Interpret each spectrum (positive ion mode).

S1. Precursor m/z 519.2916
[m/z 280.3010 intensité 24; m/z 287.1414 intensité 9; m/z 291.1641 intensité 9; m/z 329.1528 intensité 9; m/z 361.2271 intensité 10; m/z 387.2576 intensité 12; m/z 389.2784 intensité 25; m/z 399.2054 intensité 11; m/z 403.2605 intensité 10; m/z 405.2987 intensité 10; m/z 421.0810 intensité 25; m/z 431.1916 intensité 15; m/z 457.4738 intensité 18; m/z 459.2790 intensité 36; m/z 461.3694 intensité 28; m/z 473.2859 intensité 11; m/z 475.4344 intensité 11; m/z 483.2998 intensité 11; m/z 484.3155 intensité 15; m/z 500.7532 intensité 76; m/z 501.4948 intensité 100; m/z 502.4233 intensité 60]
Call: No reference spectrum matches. Formula: undetermined. Mass differences fit CH2O2 to 473.2859. RT = 63 s

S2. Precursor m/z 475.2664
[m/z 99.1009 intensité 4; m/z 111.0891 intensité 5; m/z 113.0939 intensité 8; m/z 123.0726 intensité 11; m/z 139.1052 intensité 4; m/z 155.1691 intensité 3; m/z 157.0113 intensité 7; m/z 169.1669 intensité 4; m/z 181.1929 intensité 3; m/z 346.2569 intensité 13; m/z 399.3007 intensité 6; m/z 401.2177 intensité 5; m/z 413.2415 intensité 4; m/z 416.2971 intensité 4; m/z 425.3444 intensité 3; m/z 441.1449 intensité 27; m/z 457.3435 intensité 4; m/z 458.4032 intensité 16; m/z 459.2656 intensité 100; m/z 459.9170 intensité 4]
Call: Best ion formula, uncertain: C25H40NaO7+. Much of the strong signal is not assigned to this ion. RT = 100 s

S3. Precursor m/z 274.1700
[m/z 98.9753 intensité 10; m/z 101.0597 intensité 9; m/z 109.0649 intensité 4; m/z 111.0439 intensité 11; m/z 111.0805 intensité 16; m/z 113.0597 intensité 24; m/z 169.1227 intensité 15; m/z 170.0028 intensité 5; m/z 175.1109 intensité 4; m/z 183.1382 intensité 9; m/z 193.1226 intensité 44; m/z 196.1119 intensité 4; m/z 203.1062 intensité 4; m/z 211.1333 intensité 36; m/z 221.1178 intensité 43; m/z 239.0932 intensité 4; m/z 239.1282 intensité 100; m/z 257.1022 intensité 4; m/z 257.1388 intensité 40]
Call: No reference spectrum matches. Formula: undetermined. Fragments with one fitting formula: 111.0805 C7H11O+. RT = 201 s

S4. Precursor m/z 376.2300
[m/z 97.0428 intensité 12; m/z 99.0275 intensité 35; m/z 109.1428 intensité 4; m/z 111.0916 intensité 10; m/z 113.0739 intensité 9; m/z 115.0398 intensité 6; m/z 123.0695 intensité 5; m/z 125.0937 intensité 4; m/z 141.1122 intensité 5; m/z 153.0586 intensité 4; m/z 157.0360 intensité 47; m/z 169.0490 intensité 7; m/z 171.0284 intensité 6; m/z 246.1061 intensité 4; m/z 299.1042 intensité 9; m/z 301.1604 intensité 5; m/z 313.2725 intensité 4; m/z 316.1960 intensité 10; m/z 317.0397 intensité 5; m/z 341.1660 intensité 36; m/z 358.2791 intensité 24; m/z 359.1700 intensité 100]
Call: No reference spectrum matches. Formula: undetermined. Fragments with one fitting formula: 115.0398 C5H7O3+, 111.0916 C6H11N2+. RT = 541 s

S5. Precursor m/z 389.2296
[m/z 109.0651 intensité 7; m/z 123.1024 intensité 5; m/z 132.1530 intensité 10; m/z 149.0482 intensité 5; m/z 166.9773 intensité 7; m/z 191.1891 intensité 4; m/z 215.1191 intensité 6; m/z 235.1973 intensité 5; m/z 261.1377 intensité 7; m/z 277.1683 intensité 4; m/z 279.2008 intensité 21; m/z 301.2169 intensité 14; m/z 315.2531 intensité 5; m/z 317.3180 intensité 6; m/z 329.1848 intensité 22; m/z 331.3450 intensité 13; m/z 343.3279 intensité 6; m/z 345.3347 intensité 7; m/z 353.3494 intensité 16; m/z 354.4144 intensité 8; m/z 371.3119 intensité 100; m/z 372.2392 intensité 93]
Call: Best ion formula, uncertain: C21H34NaO5+. This scan alone may not settle the call. RT = 589 s

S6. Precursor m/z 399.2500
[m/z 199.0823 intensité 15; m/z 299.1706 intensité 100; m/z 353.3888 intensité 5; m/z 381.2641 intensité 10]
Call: Composition C18H40O7P+; not identified further. This scan alone may not settle the call. Much of the strong signal is not assigned to this ion. RT = 622 s

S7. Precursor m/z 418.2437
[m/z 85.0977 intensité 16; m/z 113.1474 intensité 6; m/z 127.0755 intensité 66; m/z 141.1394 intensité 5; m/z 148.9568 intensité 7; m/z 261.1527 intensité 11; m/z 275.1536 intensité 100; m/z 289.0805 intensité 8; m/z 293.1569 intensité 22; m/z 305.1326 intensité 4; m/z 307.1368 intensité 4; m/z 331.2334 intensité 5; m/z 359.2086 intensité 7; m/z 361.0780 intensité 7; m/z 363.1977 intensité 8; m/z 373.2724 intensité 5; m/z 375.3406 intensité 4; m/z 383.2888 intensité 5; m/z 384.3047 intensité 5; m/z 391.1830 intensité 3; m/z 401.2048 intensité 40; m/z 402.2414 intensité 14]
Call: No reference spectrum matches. Formula: undetermined. Fragments with one fitting formula: 141.1394 C8H17N2+, 127.0755 C7H11O2+. RT = 830 s

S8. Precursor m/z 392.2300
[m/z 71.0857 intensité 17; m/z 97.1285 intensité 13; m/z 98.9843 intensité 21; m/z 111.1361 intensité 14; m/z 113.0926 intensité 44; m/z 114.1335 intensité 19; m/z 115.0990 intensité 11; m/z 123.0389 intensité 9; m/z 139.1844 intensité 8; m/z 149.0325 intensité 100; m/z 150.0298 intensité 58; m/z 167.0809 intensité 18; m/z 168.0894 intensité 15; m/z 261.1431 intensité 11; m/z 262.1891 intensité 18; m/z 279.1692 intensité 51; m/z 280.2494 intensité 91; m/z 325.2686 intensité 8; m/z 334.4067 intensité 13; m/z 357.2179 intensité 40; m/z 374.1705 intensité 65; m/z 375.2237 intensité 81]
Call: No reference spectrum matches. Formula: undetermined. Fragments with one fitting formula: 150.0298 C6H4N3O2+, 71.0857 C5H11+. RT = 866 s

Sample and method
Sample origin: Homo sapiens
MS platform: LTQ Velos ETD
Material: blood plasma
Method: LC-MS/MS lipidomics positive mode
Clinical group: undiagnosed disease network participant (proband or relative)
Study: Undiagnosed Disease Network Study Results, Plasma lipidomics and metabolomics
